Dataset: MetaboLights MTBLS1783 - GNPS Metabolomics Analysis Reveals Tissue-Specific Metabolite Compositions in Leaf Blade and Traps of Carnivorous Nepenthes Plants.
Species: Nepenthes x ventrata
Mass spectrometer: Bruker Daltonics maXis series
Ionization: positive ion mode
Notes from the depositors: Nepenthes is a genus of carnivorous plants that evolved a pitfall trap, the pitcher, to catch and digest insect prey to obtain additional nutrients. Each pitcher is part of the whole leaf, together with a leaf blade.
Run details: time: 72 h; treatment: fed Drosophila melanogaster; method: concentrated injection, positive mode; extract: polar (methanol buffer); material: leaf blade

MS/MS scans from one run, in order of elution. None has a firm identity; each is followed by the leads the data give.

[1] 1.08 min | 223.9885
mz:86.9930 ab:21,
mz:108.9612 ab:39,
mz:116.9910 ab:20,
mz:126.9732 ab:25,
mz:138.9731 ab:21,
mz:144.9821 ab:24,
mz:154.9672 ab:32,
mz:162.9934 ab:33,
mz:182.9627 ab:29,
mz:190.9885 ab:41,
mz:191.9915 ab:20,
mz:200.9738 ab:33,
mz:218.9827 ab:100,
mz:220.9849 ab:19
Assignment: Reads as inorganic or metal-containing ion. (p = 0.65)

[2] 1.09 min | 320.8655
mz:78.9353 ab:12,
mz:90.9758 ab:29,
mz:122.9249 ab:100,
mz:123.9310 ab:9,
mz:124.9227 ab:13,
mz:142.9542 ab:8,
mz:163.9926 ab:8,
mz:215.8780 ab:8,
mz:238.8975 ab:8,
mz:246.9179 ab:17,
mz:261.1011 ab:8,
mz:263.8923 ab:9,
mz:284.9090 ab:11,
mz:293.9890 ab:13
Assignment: Reads as inorganic or metal-containing ion. (p = 0.80)

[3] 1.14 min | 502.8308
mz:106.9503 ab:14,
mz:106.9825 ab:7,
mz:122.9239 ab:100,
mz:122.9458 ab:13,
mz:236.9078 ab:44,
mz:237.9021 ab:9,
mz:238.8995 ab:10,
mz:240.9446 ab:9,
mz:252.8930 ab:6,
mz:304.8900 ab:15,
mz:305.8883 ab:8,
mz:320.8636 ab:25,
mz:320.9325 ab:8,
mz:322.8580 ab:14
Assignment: Reads as inorganic or metal-containing ion. (p = 0.80)

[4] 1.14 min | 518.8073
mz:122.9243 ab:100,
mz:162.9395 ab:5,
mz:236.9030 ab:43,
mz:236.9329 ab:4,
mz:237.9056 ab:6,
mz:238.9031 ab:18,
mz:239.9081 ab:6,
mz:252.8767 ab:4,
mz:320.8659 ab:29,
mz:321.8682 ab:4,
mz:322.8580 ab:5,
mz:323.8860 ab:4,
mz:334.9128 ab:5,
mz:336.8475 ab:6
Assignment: Reads as inorganic or metal-containing ion. (p = 0.80)

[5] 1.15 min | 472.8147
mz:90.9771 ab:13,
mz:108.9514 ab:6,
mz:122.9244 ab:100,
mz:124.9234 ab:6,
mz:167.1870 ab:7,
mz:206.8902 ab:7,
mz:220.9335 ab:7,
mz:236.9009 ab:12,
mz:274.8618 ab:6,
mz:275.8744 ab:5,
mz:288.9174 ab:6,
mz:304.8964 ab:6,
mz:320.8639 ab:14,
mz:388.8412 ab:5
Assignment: Reads as inorganic or metal-containing ion. (p = 0.80)

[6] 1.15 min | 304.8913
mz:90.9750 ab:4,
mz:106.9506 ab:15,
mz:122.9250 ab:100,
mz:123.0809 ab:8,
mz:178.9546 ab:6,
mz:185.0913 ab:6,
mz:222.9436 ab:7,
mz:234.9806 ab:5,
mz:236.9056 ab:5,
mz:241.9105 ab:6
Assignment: Reads as inorganic or metal-containing ion. This scan alone may not settle the call. (p = 0.78)

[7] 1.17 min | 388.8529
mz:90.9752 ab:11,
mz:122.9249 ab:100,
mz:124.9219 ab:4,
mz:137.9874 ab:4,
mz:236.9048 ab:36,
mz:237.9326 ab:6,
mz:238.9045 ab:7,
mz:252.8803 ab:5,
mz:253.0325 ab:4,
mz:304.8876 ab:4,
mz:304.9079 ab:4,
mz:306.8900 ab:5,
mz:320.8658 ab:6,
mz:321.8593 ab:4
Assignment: Reads as inorganic or metal-containing ion. (p = 0.80)

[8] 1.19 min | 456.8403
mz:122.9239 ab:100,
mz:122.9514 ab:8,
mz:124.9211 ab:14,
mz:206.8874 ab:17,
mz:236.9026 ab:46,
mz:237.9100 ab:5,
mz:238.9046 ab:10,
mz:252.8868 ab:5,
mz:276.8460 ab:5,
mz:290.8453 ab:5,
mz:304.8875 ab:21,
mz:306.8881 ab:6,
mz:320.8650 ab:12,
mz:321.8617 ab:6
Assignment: Reads as inorganic or metal-containing ion. (p = 0.80)

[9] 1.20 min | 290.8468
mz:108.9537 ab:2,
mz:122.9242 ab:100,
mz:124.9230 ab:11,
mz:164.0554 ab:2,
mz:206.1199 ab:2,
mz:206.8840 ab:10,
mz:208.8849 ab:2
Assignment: Reads as inorganic or metal-containing ion. (p = 0.80)

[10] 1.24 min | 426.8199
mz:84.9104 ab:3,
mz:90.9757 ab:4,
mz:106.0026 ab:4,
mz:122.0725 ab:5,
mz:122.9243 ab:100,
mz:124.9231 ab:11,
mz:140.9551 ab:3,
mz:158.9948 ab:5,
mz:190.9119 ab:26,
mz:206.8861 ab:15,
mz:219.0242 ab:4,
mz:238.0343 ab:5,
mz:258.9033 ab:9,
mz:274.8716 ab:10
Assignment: Reads as inorganic or metal-containing ion. (p = 0.80)

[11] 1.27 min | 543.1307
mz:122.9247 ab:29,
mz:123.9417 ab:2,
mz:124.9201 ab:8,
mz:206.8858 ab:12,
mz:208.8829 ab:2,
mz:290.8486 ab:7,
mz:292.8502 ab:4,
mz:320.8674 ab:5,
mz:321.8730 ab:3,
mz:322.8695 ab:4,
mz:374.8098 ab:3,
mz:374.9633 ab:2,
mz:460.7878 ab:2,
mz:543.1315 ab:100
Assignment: Best ion formula, uncertain: C21H28NaO15+. This scan alone may not settle the call.

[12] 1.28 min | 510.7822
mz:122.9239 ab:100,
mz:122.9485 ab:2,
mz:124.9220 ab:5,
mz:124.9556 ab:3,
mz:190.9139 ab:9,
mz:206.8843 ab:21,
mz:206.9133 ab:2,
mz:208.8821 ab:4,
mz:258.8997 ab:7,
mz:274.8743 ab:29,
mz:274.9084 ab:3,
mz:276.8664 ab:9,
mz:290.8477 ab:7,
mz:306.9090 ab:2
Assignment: Reads as inorganic or metal-containing ion. (p = 0.80)

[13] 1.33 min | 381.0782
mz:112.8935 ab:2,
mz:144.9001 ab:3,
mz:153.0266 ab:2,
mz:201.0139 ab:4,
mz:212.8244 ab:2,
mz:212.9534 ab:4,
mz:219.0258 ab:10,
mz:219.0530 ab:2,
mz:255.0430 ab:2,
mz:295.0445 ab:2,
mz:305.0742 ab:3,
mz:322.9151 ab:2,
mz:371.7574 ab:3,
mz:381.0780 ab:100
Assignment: Best ion formula, uncertain: C15H18NaO10+. This scan alone may not settle the call.

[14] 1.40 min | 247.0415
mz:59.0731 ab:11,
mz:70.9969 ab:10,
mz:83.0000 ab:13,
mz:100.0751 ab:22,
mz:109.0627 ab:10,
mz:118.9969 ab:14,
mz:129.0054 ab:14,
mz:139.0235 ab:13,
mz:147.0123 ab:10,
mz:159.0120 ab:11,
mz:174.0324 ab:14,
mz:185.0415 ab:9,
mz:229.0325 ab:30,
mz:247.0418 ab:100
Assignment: Best ion formula, uncertain: C7H12NaO8+. This scan alone may not settle the call.

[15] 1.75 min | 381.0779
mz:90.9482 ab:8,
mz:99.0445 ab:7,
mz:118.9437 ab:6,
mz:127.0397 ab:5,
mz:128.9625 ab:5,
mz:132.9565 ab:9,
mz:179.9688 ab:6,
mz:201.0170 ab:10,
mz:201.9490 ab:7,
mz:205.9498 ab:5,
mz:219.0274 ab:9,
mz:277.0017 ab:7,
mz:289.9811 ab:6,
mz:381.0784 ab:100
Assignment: Reads as inorganic or metal-containing ion. (p = 0.65)

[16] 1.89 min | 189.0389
mz:45.0353 ab:28,
mz:55.0177 ab:77 <C3H3O+>,
mz:57.0339 ab:100 <C3H5O+>,
mz:58.0364 ab:16,
mz:71.0136 ab:20,
mz:73.0281 ab:14 <C3H5O2+>,
mz:83.0120 ab:15 <C4H3O2+>,
mz:87.0437 ab:41 <C4H7O2+>,
mz:101.0220 ab:31,
mz:112.0023 ab:14,
mz:115.0389 ab:40 <C5H7O3+ loss of C2H2O3>,
mz:120.0223 ab:15,
mz:129.0189 ab:14 <C5H5O4+ loss of C2H4O2>,
mz:157.0123 ab:47 <C6H5O5+ loss of CH4O>
Assignment: C7H9O6+; most likely C7H8O6 as [M+H]+. No structure assigned. This scan alone may not settle the call. (p = 0.85).
Possible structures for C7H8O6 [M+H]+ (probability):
  7% COC(=O)C(O)C1OC(=O)C=C1O
  6% COC(=O)C1OC(=O)C(O)=C1OC (in silico)
  5% methyl 5-hydroxy-3,4-dioxooxane-2-carboxylate, COC(=O)C1OCC(O)C(=O)C1=O
  82% not listed

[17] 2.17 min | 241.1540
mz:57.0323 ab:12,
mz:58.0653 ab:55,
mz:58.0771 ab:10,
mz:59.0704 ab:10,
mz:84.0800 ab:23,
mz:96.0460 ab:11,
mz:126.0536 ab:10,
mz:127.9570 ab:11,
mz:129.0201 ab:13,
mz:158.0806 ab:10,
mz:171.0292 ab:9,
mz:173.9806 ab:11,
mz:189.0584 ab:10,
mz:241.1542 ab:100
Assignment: Best ion formula, uncertain: C12H21N2O3+.

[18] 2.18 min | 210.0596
mz:68.9963 ab:36 <C3HO2+>,
mz:75.0156 ab:7,
mz:82.0641 ab:7,
mz:87.0073 ab:5 <C3H3O3+>,
mz:107.0235 ab:7,
mz:111.0081 ab:30 <C5H3O3+ loss of CH9NO4>,
mz:115.0022 ab:6 <C4H3O4+ loss of C2H9NO3>,
mz:129.0179 ab:100 <C5H5O4+ loss of CH7NO3>,
mz:134.0617 ab:8,
mz:139.0040 ab:58,
mz:147.0282 ab:37 <C5H7O5+ loss of CH5NO2>,
mz:157.0130 ab:51 <C6H5O5+ loss of 2 H2O + NH3>,
mz:158.0147 ab:6,
mz:175.0216 ab:6
Assignment: Likely Citric acid, O=C(O)CC(O)(CC(=O)O)C(=O)O (C6H8O7, [M+NH4]+). (p = 0.80).
Possible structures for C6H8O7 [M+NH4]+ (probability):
  80% Citric acid, O=C(O)CC(O)(CC(=O)O)C(=O)O
  20% not listed

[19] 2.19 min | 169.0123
mz:51.0232 ab:7 <C4H3+>,
mz:51.9403 ab:8,
mz:53.0461 ab:8,
mz:56.0501 ab:7,
mz:68.9958 ab:17,
mz:71.0122 ab:7 <C3H3O2+ loss of C4H2O3>,
mz:85.0293 ab:6,
mz:87.9190 ab:6,
mz:95.0110 ab:70,
mz:95.0492 ab:7,
mz:113.0253 ab:7,
mz:123.0081 ab:100,
mz:141.0184 ab:25 <C6H5O4+ loss of CO>,
mz:156.0273 ab:7
Assignment: C7H5O5+; most likely C7H4O5 as [M+H]+. No structure assigned. This scan alone may not settle the call. (p = 0.87).
Possible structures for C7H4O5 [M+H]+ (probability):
  12% 3-(2,5-dioxofuran-3-yl)prop-2-enoic acid, O=C(O)C=CC1=CC(=O)OC1=O
  6% 6-hydroxy-3,4-dioxocyclohexa-1,5-diene-1-carboxylic acid, O=C(O)C1=CC(=O)C(=O)C=C1O
  5% O=Cc1cc(C(=O)O)oc(=O)c1 (in silico)
  4% 6-formyl-4-oxopyran-2-carboxylic acid, O=Cc1cc(=O)cc(C(=O)O)o1
  73% not listed

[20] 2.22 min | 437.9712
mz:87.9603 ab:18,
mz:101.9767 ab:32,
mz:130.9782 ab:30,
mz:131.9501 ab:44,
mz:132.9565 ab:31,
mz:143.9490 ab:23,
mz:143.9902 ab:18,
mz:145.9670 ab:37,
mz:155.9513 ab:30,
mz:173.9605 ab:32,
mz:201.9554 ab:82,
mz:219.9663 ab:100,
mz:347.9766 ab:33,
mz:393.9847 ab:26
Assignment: Reads as inorganic or metal-containing ion. (p = 0.65)

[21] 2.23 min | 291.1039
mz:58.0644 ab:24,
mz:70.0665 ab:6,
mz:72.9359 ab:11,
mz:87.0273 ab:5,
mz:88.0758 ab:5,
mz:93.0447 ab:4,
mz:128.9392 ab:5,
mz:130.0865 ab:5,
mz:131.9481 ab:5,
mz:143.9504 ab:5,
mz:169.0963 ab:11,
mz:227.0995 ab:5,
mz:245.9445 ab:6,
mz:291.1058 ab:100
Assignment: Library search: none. No confident formula. Fragments with one fitting formula: 88.0758 C4H10NO+, 58.0644 C3H8N+.

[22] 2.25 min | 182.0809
mz:65.0394 ab:32 <C5H5+>,
mz:77.0386 ab:26 <C6H5+ phenyl>,
mz:91.0550 ab:68 <C7H7+ benzyl/tropylium>,
mz:92.0582 ab:22,
mz:95.0493 ab:15 <C6H7O+ (*c1ccc(O)cc1)>,
mz:105.0453 ab:16,
mz:107.0499 ab:16 <C7H7O+ hydroxybenzyl>,
mz:119.0486 ab:42 <C8H7O+ loss of CH5NO2>,
mz:123.0429 ab:51 <C7H7O2+ loss of C2H5NO>,
mz:124.0480 ab:10,
mz:136.0752 ab:100 <C8H10NO+ tyrosine immonium>,
mz:137.0788 ab:22,
mz:141.9585 ab:12,
mz:165.0565 ab:14
Assignment: Likely Tyrosine, NC(Cc1ccc(O)cc1)C(=O)O (C9H11NO3, [M+H]+). This scan alone may not settle the call. (p = 0.71).
Possible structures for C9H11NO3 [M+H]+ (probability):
  71% Tyrosine, NC(Cc1ccc(O)cc1)C(=O)O
  29% not listed

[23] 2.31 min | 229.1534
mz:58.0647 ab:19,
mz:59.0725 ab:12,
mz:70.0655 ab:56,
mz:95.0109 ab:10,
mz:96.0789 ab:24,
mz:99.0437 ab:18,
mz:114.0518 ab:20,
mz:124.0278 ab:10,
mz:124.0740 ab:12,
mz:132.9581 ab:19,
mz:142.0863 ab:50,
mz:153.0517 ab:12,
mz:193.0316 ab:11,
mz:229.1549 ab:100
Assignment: Best ion formula, uncertain: C11H21N2O3+.

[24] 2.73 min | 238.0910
mz:55.0189 ab:8,
mz:59.0127 ab:10 <C2H3O2+>,
mz:60.0197 ab:8,
mz:87.0427 ab:9,
mz:97.0257 ab:7,
mz:100.0461 ab:9,
mz:127.0371 ab:13,
mz:143.0339 ab:100 <C6H7O4+ loss of C2H9NO3>,
mz:143.8596 ab:6,
mz:144.0340 ab:7,
mz:145.0451 ab:7,
mz:161.0465 ab:8,
mz:163.0595 ab:9 <C6H11O5+ loss of C2H5NO2>,
mz:203.0540 ab:16 <C8H11O6+ loss of H2O + NH3>
Assignment: C8H16NO7+; most likely C8H12O7 as [M+NH4]+. No structure assigned. This scan alone may not settle the call. (p = 0.93)

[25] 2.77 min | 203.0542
mz:45.0345 ab:10,
mz:55.0185 ab:50 <C3H3O+>,
mz:59.0125 ab:100 <C2H3O2+>,
mz:59.0245 ab:12,
mz:68.0476 ab:9,
mz:77.0379 ab:9 <C6H5+>,
mz:78.1118 ab:9,
mz:96.0441 ab:12,
mz:108.9585 ab:9,
mz:113.0240 ab:11 <C5H5O3+ loss of C3H6O3>,
mz:131.9753 ab:10,
mz:143.0336 ab:21 <C6H7O4+ loss of C2H4O2>,
mz:144.0327 ab:11,
mz:158.0467 ab:13
Assignment: Best ion formula, uncertain: C8H11O6+. (p = 0.85).
Possible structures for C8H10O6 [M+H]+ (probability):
  5% O=C1OC(C(O)CO)C2=C1OCCO2
  4% 3,5-dioxooctanedioic acid, O=C(O)CCC(=O)CC(=O)CC(=O)O
  3% (2-hydroxy-1-prop-2-enoylperoxyethyl) prop-2-enoate, C=CC(=O)OOC(CO)OC(=O)C=C
  88% not listed

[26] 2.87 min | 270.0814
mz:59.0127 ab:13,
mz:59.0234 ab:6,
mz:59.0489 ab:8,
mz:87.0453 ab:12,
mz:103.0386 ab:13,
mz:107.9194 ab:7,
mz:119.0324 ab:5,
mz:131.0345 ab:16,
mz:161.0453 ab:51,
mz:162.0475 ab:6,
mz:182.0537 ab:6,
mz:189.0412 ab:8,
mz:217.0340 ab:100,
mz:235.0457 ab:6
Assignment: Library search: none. No confident formula. Fragments with one fitting formula: 103.0386 C4H7O3+, 59.0489 C3H7O+, 59.0127 C2H3O2+.

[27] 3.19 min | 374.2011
mz:44.9941 ab:4,
mz:45.0334 ab:20 <C2H5O+>,
mz:85.0283 ab:9 <C4H5O2+>,
mz:86.0965 ab:4,
mz:89.0594 ab:25 <C4H9O2+>,
mz:127.0415 ab:5,
mz:133.0848 ab:23 <C6H13O3+>,
mz:134.0863 ab:4,
mz:136.0617 ab:4,
mz:145.0475 ab:7,
mz:177.1764 ab:5,
mz:195.1231 ab:100 <C8H19O5+>,
mz:195.1709 ab:4,
mz:196.1250 ab:4
Assignment: [M+NH4]+ of C14H28O10; a weak lead is OCCOCCOCCOCCOC1OC(CO)C(O)C(O)C1O or something close to it. (p = 0.70).
Possible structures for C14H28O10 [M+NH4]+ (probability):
  70% OCCOCCOCCOCCOC1OC(CO)C(O)C(O)C1O
  30% not listed

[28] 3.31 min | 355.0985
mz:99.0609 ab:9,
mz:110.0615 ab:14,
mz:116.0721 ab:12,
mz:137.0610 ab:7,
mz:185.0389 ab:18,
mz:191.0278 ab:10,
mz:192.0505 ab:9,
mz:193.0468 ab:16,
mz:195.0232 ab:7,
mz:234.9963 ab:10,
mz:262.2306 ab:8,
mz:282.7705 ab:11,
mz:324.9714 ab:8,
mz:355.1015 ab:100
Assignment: Best ion formula, uncertain: C14H20NaO9+. This scan alone may not settle the call.

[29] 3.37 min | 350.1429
mz:69.0340 ab:6 <C4H5O+>,
mz:73.0256 ab:4,
mz:83.0480 ab:5 <C5H7O+>,
mz:85.0274 ab:16 <C4H5O2+>,
mz:97.0268 ab:7,
mz:111.0431 ab:14 <C6H7O2+>,
mz:139.0394 ab:45 <C7H7O3+>,
mz:140.0429 ab:5,
mz:145.0499 ab:10 <C6H9O4+>,
mz:171.0649 ab:100 <C8H11O4+>,
mz:171.0959 ab:5,
mz:172.0695 ab:5,
mz:183.0349 ab:5,
mz:287.1241 ab:4
Assignment: [M+NH4]+ of C14H20O9; a weak lead is COc1ccc(O)c(OC2OC(CO)C(O)C(O)C2O)c1OC or something close to it. (p = 0.50).
Possible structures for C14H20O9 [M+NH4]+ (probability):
  23% Koaburaside, COc1cc(OC2OC(CO)C(O)C(O)C2O)cc(OC)c1O
  10% Leonuriside A, COc1cc(O)cc(OC)c1OC1OC(CO)C(O)C(O)C1O
  5% COc1ccc(O)c(OC2OC(CO)C(O)C(O)C2O)c1OC
  62% not listed
